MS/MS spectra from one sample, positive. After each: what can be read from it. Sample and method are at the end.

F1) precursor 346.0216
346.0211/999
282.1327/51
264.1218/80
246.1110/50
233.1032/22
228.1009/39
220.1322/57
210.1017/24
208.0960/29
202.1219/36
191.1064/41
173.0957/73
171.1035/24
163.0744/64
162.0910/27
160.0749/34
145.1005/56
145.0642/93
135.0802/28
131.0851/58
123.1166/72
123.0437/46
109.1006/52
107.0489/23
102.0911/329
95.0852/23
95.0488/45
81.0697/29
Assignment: By mass alone: 160.0749 C10H10NO+, 145.1005 C11H13+, 135.0802 C9H11O+, 131.0851 C10H11+, 123.1166 C9H15+, 123.0437 C7H7O2+, 109.1006 C8H13+, 107.0489 C7H7O+, 102.0911 C5H12NO+, 95.0852 C7H11+, 95.0488 C6H7O+, 81.0697 C6H9+. It comes off at 1.2 min.

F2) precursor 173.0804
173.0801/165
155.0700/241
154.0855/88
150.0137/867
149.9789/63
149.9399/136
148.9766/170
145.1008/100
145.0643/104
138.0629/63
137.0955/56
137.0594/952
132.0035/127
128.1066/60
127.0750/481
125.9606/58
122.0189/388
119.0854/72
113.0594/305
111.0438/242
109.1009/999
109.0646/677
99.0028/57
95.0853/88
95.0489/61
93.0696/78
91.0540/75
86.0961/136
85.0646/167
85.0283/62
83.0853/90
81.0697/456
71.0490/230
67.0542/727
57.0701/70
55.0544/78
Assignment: Mass differences fit 2 H2O to 137.0594, CH2O2 to 127.0750, C2H4O2 to 113.0594, CH2O2 + H2O to 109.0646. By mass alone: 155.0700 C8H11O3+, 127.0750 C7H11O2+, 119.0854 C9H11+, 113.0594 C6H9O2+, 111.0438 C6H7O2+, 109.0646 C7H9O+, 95.0853 C7H11+, 95.0489 C6H7O+, 93.0696 C7H9+, 85.0646 C5H9O+, 85.0283 C4H5O2+, 83.0853 C6H11+, 81.0697 C6H9+, 71.0490 C4H7O+, 67.0542 C5H7+, 57.0701 C4H9+, 55.0544 C4H7+. It comes off at 1.2 min.

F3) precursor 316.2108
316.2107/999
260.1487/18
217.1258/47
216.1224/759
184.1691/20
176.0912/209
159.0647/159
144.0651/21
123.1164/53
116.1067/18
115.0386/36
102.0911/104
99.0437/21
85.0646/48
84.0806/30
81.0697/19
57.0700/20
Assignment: [M+H]+ of C16H29NO5; best candidate, uncertain: COC(=O)CCC(=O)OCCN1C(C)(C)CC(O)CC1(C)C. Estimated probability 0.66. It comes off at 1.2 min.
Chance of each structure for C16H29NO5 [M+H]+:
  COC(=O)CCC(=O)OCCN1C(C)(C)CC(O)CC1(C)C, p=0.66
  C=C(CC(=O)OC)OOCCN1C(C)(C)CC(O)CC1(C)C, p=0.06
  COC(=O)CCC(=O)OCCN1C(C)(C)CCC(O)C1(C)C, p=0.03
  not listed, p=0.25
Peaks:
  316.2107 C16H30NO5+ (precursor)
  216.1224 C10H18NO4+
  176.0912 C7H14NO4+
  159.0647 C7H11O4+
  123.1164 C9H15+
  115.0386 C5H7O3+
  102.0911 C5H12NO+
  85.0646 C5H9O+

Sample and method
Sample origin: Alternaria
MS platform: Q Exactive
Time: 3 weeks
Material: fungal culture extract
Method: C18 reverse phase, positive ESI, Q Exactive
Extract: ethyl acetate
Dataset: Chemical and Genetic Fungal Diversity
Tags: LCMS, ALTERNARIA
